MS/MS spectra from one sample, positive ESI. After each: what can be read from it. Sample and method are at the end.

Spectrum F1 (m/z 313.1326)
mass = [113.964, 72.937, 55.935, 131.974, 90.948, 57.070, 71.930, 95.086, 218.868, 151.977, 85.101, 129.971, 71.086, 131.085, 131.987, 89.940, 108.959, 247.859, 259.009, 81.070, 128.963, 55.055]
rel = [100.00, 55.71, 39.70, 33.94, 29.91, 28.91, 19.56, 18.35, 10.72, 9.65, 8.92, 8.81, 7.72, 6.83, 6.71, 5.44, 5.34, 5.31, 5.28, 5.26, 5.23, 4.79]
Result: Probably not a sample metabolite as such: iron adduct ion, FeC14H27NO3+. RT 6.7 min.

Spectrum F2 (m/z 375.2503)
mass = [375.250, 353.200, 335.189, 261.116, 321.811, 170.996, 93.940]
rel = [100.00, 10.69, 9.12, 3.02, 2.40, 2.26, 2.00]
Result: Best ion formula, uncertain: C21H36NaO4+. Another ion of the same compound would help confirm this. RT 6.8 min.

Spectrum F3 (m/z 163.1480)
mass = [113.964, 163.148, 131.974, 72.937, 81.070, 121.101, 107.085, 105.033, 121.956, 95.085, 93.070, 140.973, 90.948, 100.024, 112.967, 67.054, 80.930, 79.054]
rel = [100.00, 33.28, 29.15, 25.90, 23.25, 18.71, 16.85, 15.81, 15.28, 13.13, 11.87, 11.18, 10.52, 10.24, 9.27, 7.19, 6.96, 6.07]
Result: Best ion formula, uncertain: C12H19+. This spectrum alone may not be enough to confirm it. Much of the strong signal is not assigned to this ion. RT 6.8 min.

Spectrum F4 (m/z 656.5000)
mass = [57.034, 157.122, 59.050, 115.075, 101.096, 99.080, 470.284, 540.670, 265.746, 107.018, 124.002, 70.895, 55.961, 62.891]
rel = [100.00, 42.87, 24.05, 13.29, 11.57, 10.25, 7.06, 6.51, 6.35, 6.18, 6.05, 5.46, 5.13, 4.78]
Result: Tentative formulas, best first: C37H71NO6P+, score 0.69. Top candidate: [M+H]+ of C37H70NO6P. If C37H71NO6P+: fragments: 157.122 C9H17O2+, 115.075 C6H11O2+, 101.096 C6H13O+, 99.080 C6H11O+, 59.050 C3H7O+, 57.034 C3H5O+. RT 6.7 min.

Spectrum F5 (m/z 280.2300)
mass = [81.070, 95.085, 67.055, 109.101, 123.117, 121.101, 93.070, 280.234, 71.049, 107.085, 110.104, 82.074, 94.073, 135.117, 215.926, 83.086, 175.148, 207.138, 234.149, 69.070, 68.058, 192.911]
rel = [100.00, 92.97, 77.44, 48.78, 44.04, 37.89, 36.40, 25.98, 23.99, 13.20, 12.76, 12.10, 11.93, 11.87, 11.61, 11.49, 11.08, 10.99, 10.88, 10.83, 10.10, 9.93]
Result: Fragments with one fitting formula: 71.049 C4H7O+, 69.070 C5H9+, 67.055 C5H7+. RT 6.6 min.

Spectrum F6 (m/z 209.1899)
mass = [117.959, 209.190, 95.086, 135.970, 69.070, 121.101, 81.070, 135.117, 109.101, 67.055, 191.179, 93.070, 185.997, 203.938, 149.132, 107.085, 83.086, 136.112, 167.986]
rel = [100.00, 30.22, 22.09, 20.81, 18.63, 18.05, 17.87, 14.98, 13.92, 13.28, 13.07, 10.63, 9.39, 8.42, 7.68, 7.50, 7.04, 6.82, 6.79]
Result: Ion formula C14H25O+; adduct and structure open. RT 6.5 min.
Peak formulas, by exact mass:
  67.055: C5H7+ (loss of C9H18O)
  69.070: C5H9+ (loss of C9H16O)
  81.070: C6H9+ (loss of C8H16O)
  83.086: C6H11+ (loss of C8H14O)
  93.070: C7H9+ (loss of C7H16O)
  95.086: C7H11+ (loss of C7H14O)
  107.085: C8H11+ (loss of C6H14O)
  109.101: C8H13+ (loss of C6H12O)
  121.101: C9H13+ (loss of C5H12O)
  135.117: C10H15+ (loss of C4H10O)
  149.132: C11H17+ (loss of C3H8O)
  191.179: C14H23+ (loss of H2O)
  209.190: C14H25O+ (precursor)

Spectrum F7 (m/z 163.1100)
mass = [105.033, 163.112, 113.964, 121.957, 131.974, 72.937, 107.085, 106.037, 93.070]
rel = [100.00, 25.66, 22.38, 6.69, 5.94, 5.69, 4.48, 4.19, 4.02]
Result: Likely formula C11H14O ([M+H]+, ion C11H15O+). RT 6.5 min.
Peak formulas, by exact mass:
  93.070: C7H9+ (loss of C4H6O)
  105.033: C7H5O+ (loss of C4H10)
  107.085: C8H11+ (loss of C3H4O)
  163.112: C11H15O+ (precursor)
Ranked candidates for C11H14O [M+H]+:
  2-methyl-2,3,4,4a-tetrahydrocyclohepta[b]pyran, CC1CCC2C=CC=CC=C2O1: 0.07
  2,4-dimethyl-1-propoxycyclohexa-1,3-dien-5-yne, CCCOc1c#cc(C)cc1C: 0.04
  3-butan-2-yl-3H-cyclopenta[c]furan, CCC(C)C1OC=C2C=CC=C21: 0.03
  something else: 0.86

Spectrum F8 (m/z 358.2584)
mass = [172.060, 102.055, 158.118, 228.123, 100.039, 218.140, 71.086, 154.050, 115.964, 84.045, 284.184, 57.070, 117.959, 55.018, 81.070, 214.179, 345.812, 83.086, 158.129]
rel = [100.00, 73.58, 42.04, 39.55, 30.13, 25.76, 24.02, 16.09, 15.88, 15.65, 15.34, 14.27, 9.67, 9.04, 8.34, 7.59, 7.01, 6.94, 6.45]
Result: Likely formula C19H35NO5 ([M+H]+, ion C19H36NO5+). RT 6.8 min.
Peak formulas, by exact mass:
  55.018: C3H3O+
  57.070: C4H9+
  71.086: C5H11+
  81.070: C6H9+
  83.086: C6H11+
  84.045: C4H6NO+
  100.039: C4H6NO2+
  102.055: C4H8NO2+
  154.050: C7H8NO3+
  158.118: C8H16NO2+
  172.060: C7H10NO4+ (loss of C12H26O)
  214.179: C12H24NO2+ (loss of C7H12O3)
  218.140: C10H20NO4+ (loss of C9H16O)
  228.123: C11H18NO4+ (loss of C8H18O)

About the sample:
Sample origin: Mus musculus
Acquired on: Q Exactive
Preparation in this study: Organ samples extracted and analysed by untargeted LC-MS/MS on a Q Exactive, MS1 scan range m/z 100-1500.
Sample metadata: sex: female; material: trachea
Project: ABX 3D Mouse Plates 22-28
Repository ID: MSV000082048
